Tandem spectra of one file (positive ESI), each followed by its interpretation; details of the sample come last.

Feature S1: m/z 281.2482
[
m=91.0542;h=33 C7H7+
m=95.0862;h=44 C7H11+
m=97.0645;h=28 C6H9O+
m=105.0707;h=65 C8H9+
m=107.0858;h=71 C8H11+
m=109.1011;h=100 C8H13+
m=119.0855;h=51 C9H11+
m=121.1026;h=46
m=123.1183;h=60
m=133.1016;h=34 C10H13+
m=135.1172;h=80 C10H15+
m=141.1271;h=31 C9H17O+
m=147.1177;h=29 C11H15+
m=149.1321;h=55 C11H17+
]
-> Ion formula probably C18H33O2+. Elutes at 593 s.

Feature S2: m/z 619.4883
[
m=321.2422;h=100 C20H33O3+
m=321.8293;h=4
m=322.2435;h=57
m=323.2451;h=6
]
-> Ion formula probably C36H68NaO6+. Elutes at 594 s.

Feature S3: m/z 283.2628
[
m=91.0559;h=33
m=93.0709;h=55
m=95.0860;h=37 C7H11+
m=97.1011;h=43 C7H13+
m=107.0862;h=84 C8H11+
m=109.1018;h=45 C8H13+
m=111.0813;h=36 C7H11O+
m=121.1013;h=81 C9H13+
m=123.1161;h=33 C9H15+
m=135.1162;h=100 C10H15+
m=139.1119;h=31 C9H15O+
m=149.1326;h=82 C11H17+
m=163.1478;h=54
m=177.1651;h=35
]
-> C18H35O2+; most likely C18H34O2 as [M+H]+. No structure assigned. Class: Fatty Acyls. Elutes at 601 s.

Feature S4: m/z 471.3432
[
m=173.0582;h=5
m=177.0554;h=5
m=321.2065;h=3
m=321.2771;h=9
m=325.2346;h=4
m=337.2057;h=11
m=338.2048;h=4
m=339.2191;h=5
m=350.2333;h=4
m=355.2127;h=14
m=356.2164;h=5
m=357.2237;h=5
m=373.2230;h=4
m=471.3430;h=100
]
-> Ion formula probably C28H48NaO4+. Another ion of the same compound would help confirm this. Elutes at 604 s.

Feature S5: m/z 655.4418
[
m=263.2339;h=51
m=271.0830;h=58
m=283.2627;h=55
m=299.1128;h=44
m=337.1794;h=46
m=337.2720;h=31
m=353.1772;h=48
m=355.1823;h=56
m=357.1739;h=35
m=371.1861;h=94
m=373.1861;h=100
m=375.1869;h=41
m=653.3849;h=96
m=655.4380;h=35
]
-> Unknown. Elutes at 608 s.

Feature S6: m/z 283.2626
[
m=93.0711;h=29
m=95.0861;h=30 C7H11+
m=97.0655;h=48 C6H9O+
m=107.0851;h=69 C8H11+
m=109.1017;h=26 C8H13+
m=111.0790;h=28
m=121.1008;h=70 C9H13+
m=135.1172;h=100 C10H15+
m=139.1117;h=29 C9H15O+
m=149.1320;h=50 C11H17+
m=153.1281;h=30 C10H17O+
m=163.1484;h=33
m=177.1632;h=26
m=191.1795;h=27
]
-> C18H35O2+; most likely C18H34O2 as [M+H]+. No structure assigned. Elutes at 618 s.

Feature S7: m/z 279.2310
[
m=91.0548;h=24 C7H7+
m=95.0857;h=100 C7H11+
m=96.0896;h=26
m=107.0852;h=36 C8H11+
m=109.1003;h=96 C8H13+
m=110.1040;h=36
m=123.1175;h=42 C9H15+
m=131.0860;h=25 C10H11+
m=135.1164;h=39 C10H15+
m=145.1017;h=25 C11H13+
m=147.1168;h=54 C11H15+
m=149.1331;h=26 C11H17+
m=161.1297;h=31
m=173.1320;h=31
]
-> Probably FA 18:3, C18H30O2, as [M+H]+. Elutes at 620 s.

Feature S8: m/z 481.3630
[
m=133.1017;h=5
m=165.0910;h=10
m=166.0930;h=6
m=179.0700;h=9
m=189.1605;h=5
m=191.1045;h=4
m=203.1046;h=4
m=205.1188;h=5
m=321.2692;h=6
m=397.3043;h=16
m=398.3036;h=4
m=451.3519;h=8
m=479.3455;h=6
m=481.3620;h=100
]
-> Mass differences fit CH2O to 451.3519. Fragments with one fitting formula: 133.1017 C10H13+. Elutes at 622 s.

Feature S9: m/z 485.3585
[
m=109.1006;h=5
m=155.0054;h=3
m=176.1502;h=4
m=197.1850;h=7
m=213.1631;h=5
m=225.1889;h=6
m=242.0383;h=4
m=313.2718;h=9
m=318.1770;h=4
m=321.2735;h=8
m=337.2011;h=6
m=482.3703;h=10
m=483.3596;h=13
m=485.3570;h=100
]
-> Fragments with one fitting formula: 109.1006 C8H13+. Elutes at 625 s.

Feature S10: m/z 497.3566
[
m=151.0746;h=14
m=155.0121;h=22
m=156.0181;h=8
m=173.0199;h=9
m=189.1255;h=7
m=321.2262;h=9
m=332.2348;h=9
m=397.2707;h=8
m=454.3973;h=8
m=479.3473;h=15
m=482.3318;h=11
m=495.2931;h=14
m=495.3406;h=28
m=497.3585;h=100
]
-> Mass differences fit H2O to 479.3473. Elutes at 630 s.

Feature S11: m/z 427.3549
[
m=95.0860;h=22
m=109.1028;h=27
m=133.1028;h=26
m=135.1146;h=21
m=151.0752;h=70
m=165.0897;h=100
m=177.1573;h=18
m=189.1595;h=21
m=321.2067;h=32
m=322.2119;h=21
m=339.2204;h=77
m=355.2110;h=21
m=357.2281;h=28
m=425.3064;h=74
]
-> Ion formula probably C29H47O2+. Much of the strong signal is not assigned to this ion. Elutes at 632 s.

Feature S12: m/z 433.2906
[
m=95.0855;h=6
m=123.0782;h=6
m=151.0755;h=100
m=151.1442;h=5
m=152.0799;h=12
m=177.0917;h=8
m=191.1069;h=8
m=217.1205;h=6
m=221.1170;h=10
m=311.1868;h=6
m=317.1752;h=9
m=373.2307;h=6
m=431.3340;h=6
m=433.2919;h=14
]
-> Fragments with one fitting formula: 95.0855 C7H11+. Elutes at 633 s.

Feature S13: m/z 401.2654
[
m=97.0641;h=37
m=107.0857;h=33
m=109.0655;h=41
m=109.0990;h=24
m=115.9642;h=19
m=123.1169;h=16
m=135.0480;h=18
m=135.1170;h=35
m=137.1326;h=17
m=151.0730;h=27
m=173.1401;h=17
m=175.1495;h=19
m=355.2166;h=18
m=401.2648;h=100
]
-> Ion formula probably C23H38NaO4+. Elutes at 634 s.

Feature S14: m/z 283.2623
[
m=91.0548;h=33 C7H7+
m=93.0710;h=43
m=95.0861;h=67 C7H11+
m=97.1034;h=35
m=107.0859;h=81 C8H11+
m=111.0813;h=39 C7H11O+
m=121.1015;h=57 C9H13+
m=125.0959;h=27 C8H13O+
m=135.1165;h=100 C10H15+
m=139.1117;h=40 C9H15O+
m=149.1321;h=55 C11H17+
m=163.1479;h=50
m=177.1640;h=29
m=247.2437;h=61
]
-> C18H35O2+; most likely C18H34O2 as [M+H]+. No structure assigned. Elutes at 634 s.

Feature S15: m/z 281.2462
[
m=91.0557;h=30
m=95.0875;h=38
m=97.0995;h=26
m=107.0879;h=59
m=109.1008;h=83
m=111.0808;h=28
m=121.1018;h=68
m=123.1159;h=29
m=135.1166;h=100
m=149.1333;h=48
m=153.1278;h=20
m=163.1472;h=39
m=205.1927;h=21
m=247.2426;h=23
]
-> Ion formula probably C18H33O2+. Elutes at 636 s.

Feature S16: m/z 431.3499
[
m=147.1170;h=7 C11H15+
m=151.0747;h=100 C9H11O2+
m=152.0790;h=11
m=165.0897;h=10
m=177.0919;h=8 C11H13O2+
m=191.1045;h=13
m=203.1022;h=8
m=217.1225;h=12 C14H17O2+
m=221.1189;h=8
m=222.1199;h=7
m=299.1862;h=9
m=355.2143;h=8
m=373.2342;h=7
m=431.3460;h=14
]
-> Ion formula probably C28H47O3+. Elutes at 636 s.

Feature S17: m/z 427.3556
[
m=119.0864;h=48 C9H11+
m=133.1009;h=55 C10H13+
m=159.1164;h=53 C12H15+
m=161.1333;h=36 C12H17+
m=163.1466;h=41
m=173.1304;h=45
m=175.1474;h=87 C13H19+
m=177.1635;h=39 C13H21+
m=187.1473;h=47 C14H19+
m=189.1623;h=100
m=201.1628;h=86 C15H21+
m=203.1763;h=36
m=215.1785;h=68 C16H23+
m=409.3425;h=70
]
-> The ion is C29H47O2+. Elutes at 638 s.

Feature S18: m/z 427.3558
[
m=107.0861;h=47 C8H11+
m=121.1013;h=44 C9H13+
m=133.1003;h=47 C10H13+
m=147.1160;h=58 C11H15+
m=161.1326;h=45 C12H17+
m=165.0905;h=51 C10H13O2+
m=175.1470;h=46 C13H19+
m=177.1628;h=36 C13H21+
m=187.1482;h=53 C14H19+
m=189.1642;h=44 C14H21+
m=201.1620;h=100
m=203.1792;h=41 C15H23+
m=215.1794;h=78 C16H23+
m=409.3419;h=74
]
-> The ion is C29H47O2+. Elutes at 639 s.

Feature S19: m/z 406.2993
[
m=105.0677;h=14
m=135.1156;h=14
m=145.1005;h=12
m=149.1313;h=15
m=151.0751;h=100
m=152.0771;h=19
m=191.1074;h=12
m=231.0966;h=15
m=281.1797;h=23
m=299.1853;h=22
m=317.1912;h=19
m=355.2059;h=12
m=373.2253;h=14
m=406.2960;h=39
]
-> Fragments with one fitting formula: 145.1005 C11H13+. Elutes at 641 s.

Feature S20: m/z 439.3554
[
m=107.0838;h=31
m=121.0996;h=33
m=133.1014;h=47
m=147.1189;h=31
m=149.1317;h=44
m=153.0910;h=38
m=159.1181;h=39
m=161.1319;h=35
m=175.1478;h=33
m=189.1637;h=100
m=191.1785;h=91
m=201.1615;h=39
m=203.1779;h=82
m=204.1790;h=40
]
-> The ion is C30H47O2+. Elutes at 645 s.

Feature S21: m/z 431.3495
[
m=109.1002;h=7 C8H13+
m=121.1038;h=8
m=149.0971;h=12
m=151.0760;h=100 C9H11O2+
m=152.0795;h=10
m=165.0890;h=12
m=177.0900;h=8 C11H13O2+
m=188.0842;h=8
m=189.1309;h=9
m=191.1041;h=7
m=205.1225;h=16 C13H17O2+
m=217.1219;h=8 C14H17O2+
m=355.2138;h=9
m=431.3509;h=9 C28H47O3+ precursor
]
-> Ion formula probably C28H47O3+. Elutes at 647 s.

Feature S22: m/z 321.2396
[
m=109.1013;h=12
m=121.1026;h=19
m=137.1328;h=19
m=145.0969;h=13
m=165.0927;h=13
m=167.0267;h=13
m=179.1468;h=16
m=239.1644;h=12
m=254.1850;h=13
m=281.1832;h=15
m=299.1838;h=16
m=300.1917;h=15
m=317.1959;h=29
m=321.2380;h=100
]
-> Ion formula probably C18H34NaO3+. Another ion of the same compound would help confirm this. Much of the strong signal is not assigned to this ion. Elutes at 648 s.

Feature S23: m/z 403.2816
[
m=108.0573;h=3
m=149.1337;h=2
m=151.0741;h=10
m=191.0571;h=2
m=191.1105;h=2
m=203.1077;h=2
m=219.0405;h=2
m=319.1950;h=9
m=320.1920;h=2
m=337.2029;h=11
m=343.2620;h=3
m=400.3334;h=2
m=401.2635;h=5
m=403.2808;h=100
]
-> Mass differences fit C2H4O2 to 343.2620. Elutes at 655 s.

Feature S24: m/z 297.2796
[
m=93.0714;h=33
m=95.0863;h=35 C7H11+
m=97.0655;h=31 C6H9O+
m=107.0863;h=79 C8H11+
m=109.1019;h=36 C8H13+
m=111.0814;h=23 C7H11O+
m=121.1015;h=64 C9H13+
m=135.1168;h=100 C10H15+
m=149.1323;h=74 C11H17+
m=163.1470;h=39 C12H19+
m=177.1629;h=23
m=191.1786;h=22
m=247.2412;h=47 C18H31+
m=265.2493;h=36
]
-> C19H37O2+; most likely C19H36O2 as [M+H]+. No structure assigned. Class: Fatty Acyls. Elutes at 656 s.

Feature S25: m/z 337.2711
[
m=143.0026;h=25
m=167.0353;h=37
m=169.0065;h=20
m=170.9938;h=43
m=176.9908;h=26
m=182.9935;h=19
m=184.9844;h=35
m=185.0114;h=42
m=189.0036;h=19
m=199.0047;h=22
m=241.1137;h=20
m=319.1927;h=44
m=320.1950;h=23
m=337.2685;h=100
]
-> The ion is C19H38NaO3+. Another ion of the same compound would help confirm this. Much of the strong signal is not assigned to this ion. Elutes at 656 s.

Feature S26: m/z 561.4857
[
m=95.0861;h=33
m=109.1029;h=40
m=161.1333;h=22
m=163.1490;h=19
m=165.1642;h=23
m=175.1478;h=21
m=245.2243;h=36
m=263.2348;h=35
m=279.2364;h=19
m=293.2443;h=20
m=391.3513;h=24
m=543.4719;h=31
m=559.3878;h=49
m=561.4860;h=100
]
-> The ion is C36H65O4+. A better scan would help confirm this. Elutes at 659 s.

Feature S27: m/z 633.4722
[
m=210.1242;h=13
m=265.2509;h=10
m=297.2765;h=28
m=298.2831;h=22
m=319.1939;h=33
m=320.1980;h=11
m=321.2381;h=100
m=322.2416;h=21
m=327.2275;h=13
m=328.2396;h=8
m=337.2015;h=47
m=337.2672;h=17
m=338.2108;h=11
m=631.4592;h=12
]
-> Unknown. Elutes at 663 s.

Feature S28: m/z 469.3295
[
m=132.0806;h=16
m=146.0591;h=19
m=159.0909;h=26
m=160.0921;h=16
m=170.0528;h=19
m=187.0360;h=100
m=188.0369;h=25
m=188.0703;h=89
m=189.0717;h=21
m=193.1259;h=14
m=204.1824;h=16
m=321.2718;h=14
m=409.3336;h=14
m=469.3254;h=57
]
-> Fragments with one fitting formula: 159.0909 C10H11N2+, 132.0806 C9H10N+. Commonly read as 159.0909 (tryptophan immonium), though other structures fit. Elutes at 670 s.

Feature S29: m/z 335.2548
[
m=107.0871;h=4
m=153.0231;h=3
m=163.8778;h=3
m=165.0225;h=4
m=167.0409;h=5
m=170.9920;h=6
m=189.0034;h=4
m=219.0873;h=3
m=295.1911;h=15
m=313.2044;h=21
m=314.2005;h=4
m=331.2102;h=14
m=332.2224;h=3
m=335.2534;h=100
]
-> The ion is C19H36NaO3+. Another ion of the same compound would help confirm this. Elutes at 672 s.

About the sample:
Organism: Homo sapiens
MS platform: maXis
Study design: Human gastrointestinal mucosal biopsies and stool were profiled by untargeted LC-MS metabolomics. Aqueous and organic extraction fractions were measured separately.
Run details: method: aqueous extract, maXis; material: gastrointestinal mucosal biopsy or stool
Study: Human dataset
Tags: Human, Gastrointestinal tract
Repository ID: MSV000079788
